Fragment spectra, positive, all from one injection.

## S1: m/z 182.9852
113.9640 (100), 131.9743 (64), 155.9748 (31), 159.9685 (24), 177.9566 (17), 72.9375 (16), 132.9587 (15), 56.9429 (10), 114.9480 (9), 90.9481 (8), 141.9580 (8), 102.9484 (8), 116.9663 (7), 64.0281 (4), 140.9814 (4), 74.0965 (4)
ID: Reads as inorganic or metal-containing ion. Retention 8.6 min.

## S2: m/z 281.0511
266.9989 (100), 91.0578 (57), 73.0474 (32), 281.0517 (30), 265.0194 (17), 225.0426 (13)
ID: Reads as siloxane background ion. Retention 8.7 min.

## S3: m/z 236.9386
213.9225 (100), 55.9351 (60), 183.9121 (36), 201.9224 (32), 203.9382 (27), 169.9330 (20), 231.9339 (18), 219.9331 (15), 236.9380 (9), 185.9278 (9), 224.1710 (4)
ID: Reads as inorganic or metal-containing ion. Retention 8.7 min.

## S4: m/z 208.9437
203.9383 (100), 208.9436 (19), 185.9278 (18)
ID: Reads as inorganic or metal-containing ion. This scan alone may not settle the call. Retention 8.7 min.

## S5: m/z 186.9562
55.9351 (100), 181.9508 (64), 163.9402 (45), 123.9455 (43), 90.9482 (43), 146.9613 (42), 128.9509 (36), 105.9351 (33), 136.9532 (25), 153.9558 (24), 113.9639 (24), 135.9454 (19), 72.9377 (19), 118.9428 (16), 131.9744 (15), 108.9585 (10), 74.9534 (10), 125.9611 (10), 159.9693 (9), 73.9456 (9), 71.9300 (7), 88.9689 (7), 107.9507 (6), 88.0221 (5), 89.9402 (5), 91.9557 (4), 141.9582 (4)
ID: Reads as inorganic or metal-containing ion. Retention 8.7 min.

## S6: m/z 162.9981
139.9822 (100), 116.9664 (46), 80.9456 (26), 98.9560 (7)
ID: Reads as inorganic or metal-containing ion. Retention 8.7 min.

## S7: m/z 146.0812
118.0865 (100, C5H12NO2+ (loss of CO)), 55.9351 (39), 90.9482 (24), 146.0815 (16, C6H12NO3+ (precursor)), 56.0502 (13, C3H6N+ (loss of C3H6O3)), 74.0606 (12, C3H8NO+ (loss of C3H4O2)), 72.9378 (12), 108.9586 (8), 100.0760 (7, C5H10NO+ (loss of CH2O2)), 128.0707 (7, C6H10NO2+ (loss of H2O)), 136.9531 (5), 88.0762 (4, C4H10NO+ (loss of C2H2O2)), 118.9429 (4)
ID: Ion C6H12NO3+, likely [M+H]+ of C6H11NO3; structure open. Retention 8.7 min.
Chance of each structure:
4-(2-hydroxyethyl)morpholin-2-one, O=C1CN(CCO)CCO1 as [M+H]+ (0.34)
Bicine, O=C(O)CN(CCO)CCO as [M+H-H2O]+ (0.25)
not listed (0.41)

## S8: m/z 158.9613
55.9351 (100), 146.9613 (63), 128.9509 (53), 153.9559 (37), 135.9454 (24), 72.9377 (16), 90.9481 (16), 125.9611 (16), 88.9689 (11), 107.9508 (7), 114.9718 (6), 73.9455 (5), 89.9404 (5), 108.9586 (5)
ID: Reads as inorganic or metal-containing ion. Retention 8.7 min.

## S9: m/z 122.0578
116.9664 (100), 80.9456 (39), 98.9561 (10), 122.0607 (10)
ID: Reads as inorganic or metal-containing ion. Retention 8.7 min.

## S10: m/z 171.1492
89.0714 (100, C3H9N2O+ (loss of C6H10)), 72.0450 (90, C3H6NO+ (loss of C6H13N)), 171.1491 (88, C9H19N2O+ (precursor)), 148.9768 (26), 83.0860 (22, C6H11+ (loss of C3H8N2O)), 55.0548 (12, C4H7+), 100.1123 (8, C6H14N+ (loss of C3H5NO)), 107.9506 (6), 125.9612 (5), 89.9404 (5), 130.9664 (5)
ID: Ion C9H19N2O+, likely [M+H]+ of C9H18N2O; structure open. Retention 8.7 min.
Chance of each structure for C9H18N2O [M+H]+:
3-Cyclohexyl-1,1-dimethylurea, CN(C)C(=O)NC1CCCCC1 (0.28)
not listed (0.72)

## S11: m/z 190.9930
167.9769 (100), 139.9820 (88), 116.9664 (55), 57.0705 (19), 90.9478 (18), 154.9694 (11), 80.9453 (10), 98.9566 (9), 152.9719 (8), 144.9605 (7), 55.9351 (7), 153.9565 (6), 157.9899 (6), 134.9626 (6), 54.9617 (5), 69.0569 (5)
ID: Reads as inorganic or metal-containing ion. Retention 8.7 min.

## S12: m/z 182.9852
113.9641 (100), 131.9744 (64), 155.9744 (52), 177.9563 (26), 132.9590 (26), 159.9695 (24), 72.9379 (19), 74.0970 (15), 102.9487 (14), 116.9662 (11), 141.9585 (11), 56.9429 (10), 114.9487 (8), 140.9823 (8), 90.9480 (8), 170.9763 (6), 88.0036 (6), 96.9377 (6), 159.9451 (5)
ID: Reads as inorganic or metal-containing ion. Retention 8.7 min.

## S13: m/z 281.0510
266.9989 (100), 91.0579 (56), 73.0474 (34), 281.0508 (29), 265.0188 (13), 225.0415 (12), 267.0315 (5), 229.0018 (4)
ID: Reads as siloxane background ion. Retention 8.8 min.

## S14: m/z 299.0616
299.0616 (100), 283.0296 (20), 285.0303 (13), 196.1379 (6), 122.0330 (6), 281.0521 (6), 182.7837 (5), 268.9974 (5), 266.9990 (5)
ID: Reads as metal adduct ion. Retention 8.8 min.

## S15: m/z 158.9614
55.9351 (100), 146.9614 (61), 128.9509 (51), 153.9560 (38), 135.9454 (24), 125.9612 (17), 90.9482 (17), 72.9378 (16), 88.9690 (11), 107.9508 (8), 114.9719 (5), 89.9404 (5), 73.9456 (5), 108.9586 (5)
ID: Reads as inorganic or metal-containing ion. Retention 8.8 min.

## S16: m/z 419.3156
71.0862 (100, C5H11+), 149.0235 (97, C8H5O3+), 57.0706 (55, C4H9+), 85.1017 (46, C6H13+), 224.0749 (18), 68.9537 (7), 207.1359 (6), 340.1783 (5), 298.7242 (5)
ID: Ion C26H43O4+, likely [M+H]+ of C26H42O4; structure open. Retention 8.8 min.
Chance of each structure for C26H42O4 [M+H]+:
Diisononyl phthalate, CC(C)CCCCCCOC(=O)c1ccccc1C(=O)OCCCCCCC(C)C (0.30)
Bis(3,5,5-trimethylhexyl) phthalate, CC(CCOC(=O)c1ccccc1C(=O)OCCC(C)CC(C)(C)C)CC(C)(C)C (0.05)
bis(2,4-dimethylheptyl) benzene-1,2-dicarboxylate, CCCC(C)CC(C)COC(=O)c1ccccc1C(=O)OCC(C)CC(C)CCC (0.03)
not listed (0.62)

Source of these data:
Organisms in the study include: Botrytis cinerea, Bacillus subtilis
Instrument: Q Exactive HF
Method: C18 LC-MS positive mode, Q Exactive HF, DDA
Dataset: Botrytis-Bacillus - Interaction
Keywords: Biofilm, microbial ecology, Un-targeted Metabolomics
